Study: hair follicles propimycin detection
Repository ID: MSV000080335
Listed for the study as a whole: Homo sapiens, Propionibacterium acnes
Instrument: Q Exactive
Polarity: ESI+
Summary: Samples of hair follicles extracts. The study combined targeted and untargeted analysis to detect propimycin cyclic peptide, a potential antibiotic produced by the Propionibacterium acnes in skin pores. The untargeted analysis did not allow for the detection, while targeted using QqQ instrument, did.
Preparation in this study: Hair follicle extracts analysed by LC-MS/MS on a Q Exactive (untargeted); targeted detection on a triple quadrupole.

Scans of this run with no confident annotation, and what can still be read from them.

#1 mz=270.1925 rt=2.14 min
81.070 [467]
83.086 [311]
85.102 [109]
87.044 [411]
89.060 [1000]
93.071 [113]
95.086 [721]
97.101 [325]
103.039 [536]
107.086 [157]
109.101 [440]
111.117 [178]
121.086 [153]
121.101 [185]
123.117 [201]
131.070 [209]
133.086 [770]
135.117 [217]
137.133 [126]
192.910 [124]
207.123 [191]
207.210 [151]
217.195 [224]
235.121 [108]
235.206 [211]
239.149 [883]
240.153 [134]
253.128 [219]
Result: Fragments with one fitting formula: 137.133 C10H17+, 111.117 C8H15+, 109.101 C8H13+, 107.086 C8H11+, 97.101 C7H13+, 95.086 C7H11+, 83.086 C6H11+, 81.070 C6H9+.

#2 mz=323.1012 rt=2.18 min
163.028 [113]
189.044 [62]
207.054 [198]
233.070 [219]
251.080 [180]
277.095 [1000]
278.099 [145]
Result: Likely metal adduct ion.

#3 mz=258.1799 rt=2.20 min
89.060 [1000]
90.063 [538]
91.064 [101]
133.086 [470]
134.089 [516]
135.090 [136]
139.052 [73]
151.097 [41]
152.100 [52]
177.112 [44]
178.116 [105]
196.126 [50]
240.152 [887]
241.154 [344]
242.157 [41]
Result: Fragments with one fitting formula: 133.086 C6H13O3+, 89.060 C4H9O2+. Commonly read as 133.086 (polyethylene glycol unit), 89.060 (polyethylene glycol unit), though other structures fit.

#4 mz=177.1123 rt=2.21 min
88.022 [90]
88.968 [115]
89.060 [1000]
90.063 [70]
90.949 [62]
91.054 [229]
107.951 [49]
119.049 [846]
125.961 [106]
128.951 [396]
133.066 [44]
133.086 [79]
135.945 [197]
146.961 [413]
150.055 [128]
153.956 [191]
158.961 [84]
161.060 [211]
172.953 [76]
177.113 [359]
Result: Ion formula probably C8H17O4+. Much of the strong signal is not assigned to this ion.

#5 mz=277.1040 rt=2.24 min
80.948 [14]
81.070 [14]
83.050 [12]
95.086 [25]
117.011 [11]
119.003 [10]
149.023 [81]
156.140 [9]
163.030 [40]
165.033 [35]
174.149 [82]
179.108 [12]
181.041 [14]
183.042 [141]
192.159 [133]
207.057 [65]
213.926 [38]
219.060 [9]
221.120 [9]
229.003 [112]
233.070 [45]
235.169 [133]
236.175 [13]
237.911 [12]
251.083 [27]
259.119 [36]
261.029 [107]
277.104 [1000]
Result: Fragments with one fitting formula: 95.086 C7H11+, 83.050 C5H7O+, 81.070 C6H9+.

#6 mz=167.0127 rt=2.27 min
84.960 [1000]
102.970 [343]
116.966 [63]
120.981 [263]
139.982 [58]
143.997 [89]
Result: Likely inorganic or metal-containing ion.

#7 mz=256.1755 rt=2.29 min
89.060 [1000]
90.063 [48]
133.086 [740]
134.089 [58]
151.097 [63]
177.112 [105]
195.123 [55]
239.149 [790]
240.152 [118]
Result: Likely pentaethylene glycol, OCCOCCOCCOCCOCCO (C10H22O6, [M+NH4]+). Likely class: Organooxygen compounds.
Possible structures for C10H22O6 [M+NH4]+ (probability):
  pentaethylene glycol, OCCOCCOCCOCCOCCO, p=0.79
  none of these, p=0.21
Peak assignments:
  89.060 = C4H9O2+ (piece *CCOCCO)
  133.086 = C6H13O3+ (piece *CCOCCOCCO)
  151.097 = C6H15O4+ (piece *OCCOCCOCCO)
  177.112 = C8H17O4+ (piece *CCOCCOCCOCCO)
  195.123 = C8H19O5+ (piece *OCCOCCOCCOCCO)
  239.149 = C10H23O6+ (NH3 lost)

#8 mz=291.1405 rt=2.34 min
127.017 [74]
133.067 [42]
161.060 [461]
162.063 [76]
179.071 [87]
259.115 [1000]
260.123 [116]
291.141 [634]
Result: Mass differences fit CH4O to 259.115. Formula candidates: C17H23O2S+ (64% of fragment height). If right, neutral C17H22O2S, [M+H]+. If C17H23O2S+: peaks explained: 259.115 C16H19OS+, 161.060 C10H9O2+.

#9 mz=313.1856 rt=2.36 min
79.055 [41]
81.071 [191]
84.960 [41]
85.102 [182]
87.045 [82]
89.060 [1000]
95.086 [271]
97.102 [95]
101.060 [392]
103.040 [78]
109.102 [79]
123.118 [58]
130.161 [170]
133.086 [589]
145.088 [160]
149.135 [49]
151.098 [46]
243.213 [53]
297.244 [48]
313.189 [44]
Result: Ion C13H29O8+, likely [M+H]+ of C13H28O8; structure open. Likely class: Glycerolipids.
Possible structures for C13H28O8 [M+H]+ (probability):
  OCCOCCOCCOCC(O)COCCOCCO (in silico), p=0.13
  pentaerythritol ethoxylate (3/4 EO/OH), OCCOCC(COCCO)(COCCO)COCCO, p=0.04
  OCCOCCOCCOCOCCOCCOCCO, p=0.03
  none of these, p=0.80
Peak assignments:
  79.055 = C6H7+
  81.071 = C6H9+
  87.045 = C4H7O2+
  89.060 = C4H9O2+
  95.086 = C7H11+
  97.102 = C7H13+
  101.060 = C5H9O2+
  103.040 = C4H7O3+
  133.086 = C6H13O3+
  313.189 = C13H29O8+ (precursor)

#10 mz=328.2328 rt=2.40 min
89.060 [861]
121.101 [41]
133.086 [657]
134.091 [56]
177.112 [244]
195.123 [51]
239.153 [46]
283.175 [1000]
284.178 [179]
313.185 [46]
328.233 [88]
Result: [M+NH4]+ of C14H30O7; best candidate, uncertain: CCOCCOCCOCCOCCOCCOCCO. Likely class: Organooxygen compounds.
Possible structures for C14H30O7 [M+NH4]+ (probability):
  CCOCCOCCOCCOCCOCCOCCO, p=0.61
  none of these, p=0.39
Peak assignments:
  89.060 = C4H9O2+
  133.086 = C6H13O3+
  177.112 = C8H17O4+
  195.123 = C8H19O5+
  283.175 = C12H27O7+ (C2H7N lost)
  328.233 = C14H34NO7+ (precursor)

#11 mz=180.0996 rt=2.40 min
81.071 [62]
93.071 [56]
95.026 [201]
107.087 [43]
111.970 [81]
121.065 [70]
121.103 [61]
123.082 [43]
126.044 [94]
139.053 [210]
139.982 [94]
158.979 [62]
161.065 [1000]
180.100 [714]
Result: Ion formula C8H15NNaO2+; adduct and structure open. This ion alone may not settle the call. Much of the strong signal is not assigned to this ion.

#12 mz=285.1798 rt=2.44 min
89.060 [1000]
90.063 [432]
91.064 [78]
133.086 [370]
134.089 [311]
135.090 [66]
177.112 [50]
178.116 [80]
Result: Fragments with one fitting formula: 133.086 C6H13O3+, 89.060 C4H9O2+. Commonly read as 133.086 (polyethylene glycol unit), 89.060 (polyethylene glycol unit), though other structures fit.

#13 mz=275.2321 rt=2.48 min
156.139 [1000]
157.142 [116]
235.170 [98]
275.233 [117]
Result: Ion C14H31N2O3+, likely [M]+ of C14H31N2O3; structure open.
Possible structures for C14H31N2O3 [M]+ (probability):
  CCCCCC(=O)NCCC[N+](C)(C)CC(O)CO (in silico), p=0.21
  none of these, p=0.79
Peak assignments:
  156.139 = C9H18NO+
  275.233 = C14H31N2O3+ (precursor)

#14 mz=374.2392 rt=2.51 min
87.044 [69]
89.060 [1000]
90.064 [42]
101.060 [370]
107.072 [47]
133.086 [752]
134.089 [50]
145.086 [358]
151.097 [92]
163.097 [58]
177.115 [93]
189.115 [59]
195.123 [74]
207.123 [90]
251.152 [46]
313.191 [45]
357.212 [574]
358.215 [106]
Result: [M+NH4]+ of C15H32O9; a weak lead is 1,3-bis[2-[2-(2-hydroxyethoxy)ethoxy]ethoxy]propan-2-ol, OCCOCCOCCOCC(O)COCCOCCOCCO or something close to it. Likely class: Glycerolipids.
Possible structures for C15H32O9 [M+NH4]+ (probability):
  1,3-bis[2-[2-(2-hydroxyethoxy)ethoxy]ethoxy]propan-2-ol, OCCOCCOCCOCC(O)COCCOCCOCCO, p=0.32
  OCCOCCOCC(COCCOCCO)OCCOCCO, p=0.07
  OCCOCCOCCOCCOCCOCCOCC(O)CO, p=0.04
  none of these, p=0.57
Peak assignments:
  87.044 = C4H7O2+
  89.060 = C4H9O2+
  101.060 = C5H9O2+
  133.086 = C6H13O3+
  145.086 = C7H13O3+
  151.097 = C6H15O4+
  163.097 = C7H15O4+
  195.123 = C8H19O5+
  357.212 = C15H33O9+ (NH3 lost)

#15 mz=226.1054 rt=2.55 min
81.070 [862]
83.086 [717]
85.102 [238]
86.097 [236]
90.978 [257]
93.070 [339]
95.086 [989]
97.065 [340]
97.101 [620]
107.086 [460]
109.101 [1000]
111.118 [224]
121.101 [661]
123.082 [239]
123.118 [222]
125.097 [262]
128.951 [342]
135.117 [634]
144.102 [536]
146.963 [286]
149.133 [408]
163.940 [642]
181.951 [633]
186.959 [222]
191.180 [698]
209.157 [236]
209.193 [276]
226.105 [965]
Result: Fragments with one fitting formula: 144.102 C7H14NO2+, 97.101 C7H13+, 97.065 C6H9O+, 95.086 C7H11+, 86.097 C5H12N+, 83.086 C6H11+, 81.070 C6H9+. Commonly read as 86.097 (leucine or isoleucine immonium), though other structures fit.
